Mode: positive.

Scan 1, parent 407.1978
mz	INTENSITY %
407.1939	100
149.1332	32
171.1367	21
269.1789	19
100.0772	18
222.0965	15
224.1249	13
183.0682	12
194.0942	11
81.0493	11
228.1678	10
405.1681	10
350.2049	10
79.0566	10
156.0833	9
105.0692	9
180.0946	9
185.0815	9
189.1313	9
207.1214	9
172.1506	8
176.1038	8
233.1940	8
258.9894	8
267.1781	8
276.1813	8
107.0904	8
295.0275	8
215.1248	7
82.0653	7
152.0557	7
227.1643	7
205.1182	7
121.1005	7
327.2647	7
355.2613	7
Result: Low-mass fragments fit 149.1332 C11H17+, 121.1005 C9H13+, 105.0692 C8H9+, 82.0653 C5H8N+. No confident formula. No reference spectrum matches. Elutes at 3.5 min.

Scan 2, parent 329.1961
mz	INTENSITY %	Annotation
149.1331	100	C11H17+ (C6H12O6 lost)
107.0859	31	C8H11+
93.0687	21
121.1011	18	C9H13+
189.1636	14	C14H21+ (C3H8O6 lost)
79.0537	14	C6H7+
81.0696	14	C6H9+
98.9840	10
109.1015	9	C8H13+
150.1356	8
95.0839	8
133.0998	8
209.1539	8	C13H21O2+ (C4H8O4 lost)
174.9918	7
108.0893	6
147.1185	5
Result: Likely formula C17H28O6 ([M+H]+, ion C17H29O6+). Class: Carboxylic acids and derivatives. Elutes at 3.5 min.

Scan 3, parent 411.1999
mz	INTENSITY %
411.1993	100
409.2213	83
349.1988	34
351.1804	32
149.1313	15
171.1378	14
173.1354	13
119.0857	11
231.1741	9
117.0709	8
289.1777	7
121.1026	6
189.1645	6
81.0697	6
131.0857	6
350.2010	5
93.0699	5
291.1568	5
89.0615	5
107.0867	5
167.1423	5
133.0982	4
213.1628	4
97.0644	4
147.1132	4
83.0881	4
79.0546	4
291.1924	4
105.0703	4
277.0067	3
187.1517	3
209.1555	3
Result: Likely formula C19H32O8 ([M+Na]+, ion C19H32NaO8+). Elutes at 3.6 min.

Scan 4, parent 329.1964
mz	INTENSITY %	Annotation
149.1330	100	C11H17+ (C6H12O6 lost)
107.0856	49	C8H11+
93.0702	37	C7H9+
121.1011	23	C9H13+
189.1652	20
81.0697	19	C6H9+
95.0852	16	C7H11+
150.1352	12
79.0534	11	C6H7+
109.1021	9	C8H13+
125.0994	7
91.0540	7	C7H7+
327.2653	6
Result: Likely formula C17H28O6 ([M+H]+, ion C17H29O6+). Class: Carboxylic acids and derivatives. Elutes at 3.6 min.

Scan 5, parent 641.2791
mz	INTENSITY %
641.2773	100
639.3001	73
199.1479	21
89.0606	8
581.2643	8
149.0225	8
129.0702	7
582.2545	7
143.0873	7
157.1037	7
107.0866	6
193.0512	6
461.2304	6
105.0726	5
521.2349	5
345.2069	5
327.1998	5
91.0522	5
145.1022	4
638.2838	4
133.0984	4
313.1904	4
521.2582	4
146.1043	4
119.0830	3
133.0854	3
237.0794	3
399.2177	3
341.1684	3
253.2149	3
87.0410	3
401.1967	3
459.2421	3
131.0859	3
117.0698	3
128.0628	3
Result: Low-mass fragments fit 145.1022 C11H13+, 129.0702 C10H9+, 107.0866 C8H11+, 89.0606 C4H9O2+. No confident formula. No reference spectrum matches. Elutes at 3.6 min.

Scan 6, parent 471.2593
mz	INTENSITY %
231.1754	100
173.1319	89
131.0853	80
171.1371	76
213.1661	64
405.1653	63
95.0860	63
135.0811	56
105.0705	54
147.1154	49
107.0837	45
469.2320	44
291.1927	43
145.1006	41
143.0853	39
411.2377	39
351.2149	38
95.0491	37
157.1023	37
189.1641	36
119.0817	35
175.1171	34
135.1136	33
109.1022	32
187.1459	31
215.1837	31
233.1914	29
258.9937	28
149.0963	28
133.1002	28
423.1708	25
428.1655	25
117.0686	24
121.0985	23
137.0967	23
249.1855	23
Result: Mass differences fit C2H4O2 to 411.2377. Low-mass fragments fit 173.1319 C13H17+, 157.1023 C12H13+, 145.1006 C11H13+, 143.0853 C11H11+, 137.0967 C9H13O+, 135.0811 C9H11O+, 131.0853 C10H11+, 109.1022 C8H13+, 105.0705 C8H9+, 95.0860 C7H11+. No confident formula. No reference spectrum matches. Elutes at 3.6 min.

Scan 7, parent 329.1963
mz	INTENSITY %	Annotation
149.1327	100	C11H17+ (C6H12O6 lost)
107.0854	33	C8H11+
93.0699	18	C7H9+
150.1358	13
121.1010	12	C9H13+
189.1635	9	C14H21+ (C3H8O6 lost)
79.0540	9	C6H7+
95.0855	7	C7H11+
81.0696	6	C6H9+
133.1013	4	C10H13+ (C7H16O6 lost)
Result: Likely formula C17H28O6 ([M+H]+, ion C17H29O6+). Class: Carboxylic acids and derivatives. Elutes at 3.6 min.

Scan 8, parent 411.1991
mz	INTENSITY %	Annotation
411.1990	100	precursor
409.2194	29
351.1786	24	C17H28NaO6+ (C2H4O2 lost)
149.1333	20	C11H17+
107.0865	7	C8H11+
171.1373	7	C10H19O2+
349.1983	7	C18H30NaO5+ (CH2O3 lost)
93.0690	6	C7H9+
352.1800	5
79.0524	4
109.1008	4	C8H13+
121.1034	4
291.1551	3	C15H24NaO4+ (C4H8O4 lost)
150.1363	3
405.1581	3
81.0702	2	C6H9+
97.0626	2	C4H10NaO+
307.1512	2	C15H24NaO5+ (C4H8O3 lost)
77.0375	2	C6H5+
189.1625	2
231.1740	2	C16H23O+ (C3H9NaO7 lost)
108.0860	2
157.1029	2
231.1445	2
83.0098	2	C2H4NaO2+
171.0097	2
199.0435	1
187.1469	1
273.0103	1
163.1113	1	C11H15O+
350.2004	1
155.1322	1
Result: Likely formula C19H32O8 ([M+Na]+, ion C19H32NaO8+). Elutes at 3.6 min.

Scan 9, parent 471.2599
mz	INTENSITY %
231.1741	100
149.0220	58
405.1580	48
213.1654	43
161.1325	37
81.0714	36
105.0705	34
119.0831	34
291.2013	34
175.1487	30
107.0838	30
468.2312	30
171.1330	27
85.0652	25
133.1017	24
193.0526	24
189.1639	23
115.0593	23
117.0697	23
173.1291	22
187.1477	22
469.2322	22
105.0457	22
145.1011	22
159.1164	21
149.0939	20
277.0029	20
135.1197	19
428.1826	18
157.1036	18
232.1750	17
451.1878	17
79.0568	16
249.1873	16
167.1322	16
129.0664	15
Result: Ion formula probably C24H39O9+. Elutes at 3.6 min.

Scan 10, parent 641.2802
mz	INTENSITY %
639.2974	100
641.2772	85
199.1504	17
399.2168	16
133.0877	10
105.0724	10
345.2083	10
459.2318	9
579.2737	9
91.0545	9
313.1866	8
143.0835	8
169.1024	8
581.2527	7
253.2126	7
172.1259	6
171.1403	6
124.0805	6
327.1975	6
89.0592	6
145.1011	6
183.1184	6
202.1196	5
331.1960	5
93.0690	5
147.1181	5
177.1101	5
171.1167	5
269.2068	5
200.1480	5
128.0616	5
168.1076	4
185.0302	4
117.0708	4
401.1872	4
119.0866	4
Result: Low-mass fragments fit 171.1167 C13H15+, 145.1011 C11H13+, 91.0545 C7H7+, 89.0592 C4H9O2+. No confident formula. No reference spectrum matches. Elutes at 3.6 min.

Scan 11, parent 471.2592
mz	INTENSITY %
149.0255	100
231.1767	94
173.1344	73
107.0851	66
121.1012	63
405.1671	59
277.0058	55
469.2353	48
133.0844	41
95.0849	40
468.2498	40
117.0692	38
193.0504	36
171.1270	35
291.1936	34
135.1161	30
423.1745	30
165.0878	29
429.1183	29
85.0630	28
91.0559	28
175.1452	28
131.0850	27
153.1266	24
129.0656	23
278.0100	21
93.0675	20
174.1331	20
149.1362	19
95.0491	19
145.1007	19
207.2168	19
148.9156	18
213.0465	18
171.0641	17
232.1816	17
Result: Ion formula probably C24H39O9+. This scan alone may not settle the call. Much of the strong signal is not assigned to this ion. Elutes at 3.6 min.

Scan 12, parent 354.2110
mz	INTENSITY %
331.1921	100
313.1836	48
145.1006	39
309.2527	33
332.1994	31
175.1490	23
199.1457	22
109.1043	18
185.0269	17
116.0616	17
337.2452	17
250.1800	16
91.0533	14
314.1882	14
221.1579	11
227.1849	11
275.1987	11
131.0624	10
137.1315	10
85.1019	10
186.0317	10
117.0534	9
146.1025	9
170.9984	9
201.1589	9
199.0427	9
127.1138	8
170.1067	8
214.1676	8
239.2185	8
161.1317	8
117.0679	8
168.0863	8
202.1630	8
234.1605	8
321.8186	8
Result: Low-mass fragments fit 145.1006 C11H13+, 85.1019 C6H13+. No confident formula. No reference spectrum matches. Elutes at 3.6 min.

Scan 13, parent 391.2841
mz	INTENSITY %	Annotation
371.2581	100
325.2522	90	C23H33O+ (CH6O3 lost)
355.2626	73	C24H35O2+ (2 H2O lost)
309.2581	52	C23H33+ (CH6O4 lost)
373.2726	44	C24H37O3+ (H2O lost)
353.2473	33
145.1017	30	C11H13+
147.1164	25	C11H15+
372.2621	25
149.1328	22	C11H17+
326.2541	21
199.1486	18	C15H19+ (C9H20O4 lost)
337.2528	17	C24H33O+ (3 H2O lost)
213.1624	14
310.2595	13
356.2681	11
119.0852	10	C9H11+
335.2370	10
161.1327	10	C12H17+
133.1026	10
157.1010	10	C12H13+
107.0855	9	C8H11+
159.1164	9	C12H15+
121.1014	9	C9H13+
201.1629	9	C15H21+ (C9H18O4 lost)
183.1166	8	C14H15+
81.0698	8	C6H9+
215.1774	8
354.2503	8
211.1487	8	C16H19+ (C8H20O4 lost)
327.2658	7
374.2779	7
245.1527	7	C16H21O2+ (C8H18O2 lost)
105.0703	7	C8H9+
93.0692	7	C7H9+
109.1012	6	C8H13+
Result: Ion formula C24H39O4+; adduct and structure open. Class: Steroids and steroid derivatives. Elutes at 3.6 min.

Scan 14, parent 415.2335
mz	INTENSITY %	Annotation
175.1485	100	C13H19+
119.0857	51	C9H11+
413.2665	35
105.0693	27	C8H9+
147.1162	22	C11H15+
133.1011	20	C10H13+
81.0699	20	C6H9+
235.1714	14
145.1022	14	C11H13+
93.0701	14	C7H9+
107.0844	13
95.0853	13	C7H11+
135.1179	10	C10H15+
91.0533	8	C7H7+
233.1911	8	C16H25O+ (C5H10O7 lost)
135.0814	8	C9H11O+
173.1325	8	C13H17+
134.1099	8
215.1831	8
115.0535	8	C9H7+
121.1011	7	C9H13+
159.1223	6
234.1890	6
253.1777	6
271.2151	6
149.1312	5
175.1020	5
122.1032	5
176.1488	5
117.0703	5	C9H9+
190.1722	5
116.0591	5
111.0824	5
123.1122	5
96.0875	5
199.0415	5
Result: Likely formula C21H34O8 ([M+H]+, ion C21H35O8+). Elutes at 3.6 min.

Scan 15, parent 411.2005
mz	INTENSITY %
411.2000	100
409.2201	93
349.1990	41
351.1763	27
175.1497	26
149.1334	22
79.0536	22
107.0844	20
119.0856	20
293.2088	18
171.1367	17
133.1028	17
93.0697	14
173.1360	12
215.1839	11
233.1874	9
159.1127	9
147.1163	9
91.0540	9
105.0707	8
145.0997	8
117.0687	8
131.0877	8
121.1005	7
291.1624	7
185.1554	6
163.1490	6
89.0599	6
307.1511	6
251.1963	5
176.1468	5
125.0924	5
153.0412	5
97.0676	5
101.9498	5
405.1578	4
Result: Ion formula C19H32NaO8+; adduct and structure open. This scan alone may not settle the call. Elutes at 3.6 min.

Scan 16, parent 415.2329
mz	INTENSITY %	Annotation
175.1469	100
119.0849	41	C9H11+
233.1900	26	C16H25O+ (C5H10O7 lost)
133.1020	25	C10H13+
215.1802	23	C16H23+
105.0684	22
93.0681	21
235.1690	21	C15H23O2+ (C6H12O6 lost)
159.1159	20	C12H15+
91.0539	20	C7H7+
95.0864	17	C7H11+
145.1017	16	C11H13+
413.2613	15
109.1002	14	C8H13+
147.1171	13	C11H15+
107.0851	12	C8H11+
135.1170	11	C10H15+
176.1500	10
294.2219	10
120.0895	10
81.0704	9	C6H9+
137.0949	9
121.0981	8
79.0539	7	C6H7+
161.1297	7
131.0856	6	C10H11+
87.0427	6
95.0508	6
125.0971	6	C8H13O+
293.2067	6
189.1652	6
413.3115	6
413.2023	6
86.0589	6
200.0472	5
97.0619	5
Result: Likely formula C21H34O8 ([M+H]+, ion C21H35O8+). Elutes at 3.7 min.

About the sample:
Organism: Homo sapiens
MS platform: maXis
Preparation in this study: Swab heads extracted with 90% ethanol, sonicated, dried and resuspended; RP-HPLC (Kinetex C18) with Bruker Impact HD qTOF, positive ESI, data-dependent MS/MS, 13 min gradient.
Method: RP C18 LC-MS/MS positive, maXis qTOF
Extract: 90% ethanol
Material: feces (swab extract)
Dataset: AMG 500 antibiotics 09222016
Accession: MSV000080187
